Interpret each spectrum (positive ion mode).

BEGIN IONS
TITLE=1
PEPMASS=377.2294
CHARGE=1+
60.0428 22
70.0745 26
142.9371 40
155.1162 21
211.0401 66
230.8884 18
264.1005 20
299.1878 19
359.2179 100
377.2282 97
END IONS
Likely formula C20H34O5 ([M+Na]+, ion C20H34NaO5+).

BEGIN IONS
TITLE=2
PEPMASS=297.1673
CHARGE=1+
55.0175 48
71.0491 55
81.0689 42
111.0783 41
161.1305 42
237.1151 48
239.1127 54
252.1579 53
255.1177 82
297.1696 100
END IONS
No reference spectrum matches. No formula scored well. By mass alone: 71.0491 C4H7O+, 55.0175 C3H3O+.

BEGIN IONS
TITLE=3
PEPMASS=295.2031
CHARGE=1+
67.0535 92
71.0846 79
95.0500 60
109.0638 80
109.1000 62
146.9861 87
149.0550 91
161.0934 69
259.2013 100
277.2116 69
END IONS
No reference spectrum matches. No formula scored well. By mass alone: 67.0535 C5H7+.

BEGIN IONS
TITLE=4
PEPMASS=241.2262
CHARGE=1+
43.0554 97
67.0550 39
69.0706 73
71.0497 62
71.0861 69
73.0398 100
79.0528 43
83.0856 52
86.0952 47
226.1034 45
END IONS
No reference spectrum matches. No formula scored well. By mass alone: 83.0856 C6H11+, 73.0398 C2H5N2O+.

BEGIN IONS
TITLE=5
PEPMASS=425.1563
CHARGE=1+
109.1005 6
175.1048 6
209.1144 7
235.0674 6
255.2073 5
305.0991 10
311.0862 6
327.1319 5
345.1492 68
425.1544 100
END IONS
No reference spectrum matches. No formula scored well. By mass alone: 109.1005 C8H13+.

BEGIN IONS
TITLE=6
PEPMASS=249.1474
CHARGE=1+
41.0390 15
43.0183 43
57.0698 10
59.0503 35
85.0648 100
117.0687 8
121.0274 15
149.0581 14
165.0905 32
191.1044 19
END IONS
Likely formula C15H20O3 ([M+H]+, ion C15H21O3+). Estimated probability 0.72.
Possible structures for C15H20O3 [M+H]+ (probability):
  Eugenyl isovalerate, C=CCc1ccc(OC(=O)CC(C)C)c(OC)c1 (15%)
  4-(2-methoxy-4-prop-1-enylphenoxy)pentan-2-one, CC=Cc1ccc(OC(C)CC(C)=O)c(OC)c1 (3%)
  none of these (82%)
Peak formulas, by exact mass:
  41.0390 C3H5+
  43.0183 C2H3O+
  57.0698 C4H9+
  85.0648 C5H9O+
  117.0687 C9H9+
  121.0274 C7H5O2+
  165.0905 C10H13O2+ (C5H8O lost)

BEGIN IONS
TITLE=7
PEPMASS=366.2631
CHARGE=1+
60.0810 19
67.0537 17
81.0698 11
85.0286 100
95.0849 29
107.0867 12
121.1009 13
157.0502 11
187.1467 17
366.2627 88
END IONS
A weak lead: CAR 14:3, C21H35NO4, [M+H]+. Estimated probability 0.64.
Peak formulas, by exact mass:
  60.0810 C3H10N+
  67.0537 C5H7+
  81.0698 C6H9+
  85.0286 C4H5O2+
  95.0849 C7H11+
  121.1009 C9H13+
  157.0502 C7H9O4+
  187.1467 C14H19+
  366.2627 precursor

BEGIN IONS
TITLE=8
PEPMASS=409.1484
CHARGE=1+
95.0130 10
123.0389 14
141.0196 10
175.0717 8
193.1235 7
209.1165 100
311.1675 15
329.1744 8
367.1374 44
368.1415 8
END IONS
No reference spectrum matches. No formula scored well. Neutral losses: C2H2O to 367.1374. By mass alone: 95.0130 C5H3O2+.

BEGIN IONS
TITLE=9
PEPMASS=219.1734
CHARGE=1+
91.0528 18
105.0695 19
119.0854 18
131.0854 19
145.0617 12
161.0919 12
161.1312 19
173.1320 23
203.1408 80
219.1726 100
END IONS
Tentative composition C15H23O+.

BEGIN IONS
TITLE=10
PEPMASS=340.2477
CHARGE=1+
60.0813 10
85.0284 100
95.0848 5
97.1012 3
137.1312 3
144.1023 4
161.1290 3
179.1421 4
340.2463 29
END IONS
Likely the lipid CAR 12:2 (C19H33NO4, [M+H]+). Estimated probability 0.79.
Peak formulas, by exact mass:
  60.0813 C3H10N+
  85.0284 C4H5O2+
  95.0848 C7H11+
  144.1023 C7H14NO2+
  340.2463 precursor

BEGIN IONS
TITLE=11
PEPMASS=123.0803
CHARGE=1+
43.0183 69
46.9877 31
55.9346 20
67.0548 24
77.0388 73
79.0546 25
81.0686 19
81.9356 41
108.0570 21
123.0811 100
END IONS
Likely formula C8H10O ([M+H]+, ion C8H11O+). Estimated probability 0.77.
Peak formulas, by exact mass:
  43.0183 C2H3O+ (C6H8 lost)
  67.0548 C5H7+ (C3H4O lost)
  77.0388 C6H5+ (C2H6O lost)
  79.0546 C6H7+ (C2H4O lost)
  108.0570 C7H8O+•
  123.0811 precursor

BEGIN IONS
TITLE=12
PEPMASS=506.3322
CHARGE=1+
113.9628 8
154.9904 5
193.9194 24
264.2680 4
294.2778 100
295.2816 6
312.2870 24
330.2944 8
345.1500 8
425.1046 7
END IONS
Tentatively AAL toxin TB, CCC(C)C(O)C(CC(C)CCCCCCC(O)CC(O)CN)OC(=O)CC(CC(=O)O)C(=O)O or a related isomer (C25H47NO9, [M+H]+). Class: Carboxylic acids and derivatives. Estimated probability 0.58.
Possible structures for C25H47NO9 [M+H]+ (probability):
  AAL Toxin Tb2, CCC(C)C(OC(=O)CC(CC(=O)O)C(=O)O)C(O)CC(C)CCCCCCC(O)CC(O)CN (10%)
  AAL toxin TB, CCC(C)C(O)C(CC(C)CCCCCCC(O)CC(O)CN)OC(=O)CC(CC(=O)O)C(=O)O (9%)
  none of these (81%)
Peak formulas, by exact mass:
  264.2680 C18H34N+
  294.2778 C19H36NO+

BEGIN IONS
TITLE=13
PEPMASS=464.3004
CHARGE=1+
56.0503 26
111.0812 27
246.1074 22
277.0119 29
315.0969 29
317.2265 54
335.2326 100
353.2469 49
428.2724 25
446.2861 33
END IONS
The ion is C26H42NO6+.

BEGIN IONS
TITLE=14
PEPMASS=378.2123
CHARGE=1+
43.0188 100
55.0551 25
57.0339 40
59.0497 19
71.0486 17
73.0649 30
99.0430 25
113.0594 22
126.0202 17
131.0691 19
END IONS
Tentative composition C17H32NO8+. The call may need more than this one scan. Estimated probability 0.51.
Possible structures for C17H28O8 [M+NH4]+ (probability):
  C(OCC(COCC1CO1)(COCC1CO1)COCC1CO1)C1CO1 (14%)
  none of these (86%)
Peak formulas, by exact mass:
  55.0551 C4H7+
  57.0339 C3H5O+
  59.0497 C3H7O+
  71.0486 C4H7O+
  73.0649 C4H9O+
  99.0430 C5H7O2+
  113.0594 C6H9O2+
  131.0691 C6H11O3+

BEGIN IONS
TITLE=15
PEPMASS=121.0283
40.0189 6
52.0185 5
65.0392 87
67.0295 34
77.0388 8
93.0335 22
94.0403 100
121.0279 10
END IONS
Tentative composition C7H5O2+. The call may need more than this one scan.

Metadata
Organism: Homo sapiens
Acquired on: 6545 Q-TOF LC/MS
Study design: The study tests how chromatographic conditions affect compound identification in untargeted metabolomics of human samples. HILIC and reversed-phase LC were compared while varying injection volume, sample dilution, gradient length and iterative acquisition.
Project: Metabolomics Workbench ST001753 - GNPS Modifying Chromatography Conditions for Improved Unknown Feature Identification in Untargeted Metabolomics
